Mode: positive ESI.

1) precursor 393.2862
209.128; 9 <C11H17N2O2+>,
218.128; 2,
275.176; 3,
292.202; 12 <C16H26N3O2+>,
293.187; 10,
302.186; 16,
303.190; 3,
376.259; 100 <C21H34N3O3+>,
377.262; 22
Tentatively CC(C)(C)C(=O)Nc1cc(NC(=O)C(C)(C)C)cc(NC(=O)C(C)(C)C)c1 (C21H33N3O3, [M+NH4]+). Class: Benzene and substituted derivatives. (p = 0.67). tR 10.5 min.
Chance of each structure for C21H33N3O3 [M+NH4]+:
- CC(C)(C)C(=O)Nc1cc(NC(=O)C(C)(C)C)cc(NC(=O)C(C)(C)C)c1: 67%
- N-[3,5-bis(2-methylbutanoylamino)phenyl]-2-methylbutanamide, CCC(C)C(=O)Nc1cc(NC(=O)C(C)CC)cc(NC(=O)C(C)CC)c1: 5%
- not listed: 28%

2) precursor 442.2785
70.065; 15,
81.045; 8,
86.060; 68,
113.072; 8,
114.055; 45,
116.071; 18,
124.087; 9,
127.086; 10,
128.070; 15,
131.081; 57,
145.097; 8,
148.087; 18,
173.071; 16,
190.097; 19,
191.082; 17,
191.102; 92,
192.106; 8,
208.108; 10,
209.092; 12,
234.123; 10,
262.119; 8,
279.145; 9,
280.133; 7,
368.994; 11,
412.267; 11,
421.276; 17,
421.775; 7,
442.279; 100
Mass differences fit CH2O to 412.267. Low-mass fragments fit 148.087 C8H10N3+, 145.097 C6H13N2O2+, 131.081 C5H11N2O2+, 127.086 C6H11N2O+, 124.087 C6H10N3+, 116.071 C5H10NO2+, 114.055 C5H8NO2+, 86.060 C4H8NO+, 81.045 C4H5N2+, 70.065 C4H8N+. No confident formula. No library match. tR 10.6 min.

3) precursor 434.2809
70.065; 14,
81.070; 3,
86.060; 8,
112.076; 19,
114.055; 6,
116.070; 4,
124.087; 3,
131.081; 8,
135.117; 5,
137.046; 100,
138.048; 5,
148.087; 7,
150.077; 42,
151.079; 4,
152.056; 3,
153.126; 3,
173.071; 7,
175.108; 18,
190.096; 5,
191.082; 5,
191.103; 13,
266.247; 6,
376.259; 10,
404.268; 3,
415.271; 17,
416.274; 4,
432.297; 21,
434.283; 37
Low-mass fragments fit 150.077 C6H8N5+, 148.087 C8H10N3+, 137.046 C5H5N4O+, 131.081 C5H11N2O2+, 114.055 C5H8NO2+, 112.076 C6H10NO+, 86.060 C4H8NO+, 70.065 C4H8N+. No confident formula. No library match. tR 10.6 min.

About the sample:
Sample origin: Pseudoalteromonas
Acquired on: impact II
Material: bacterial culture from coral isolate
Extract: dried (lyophilized) material
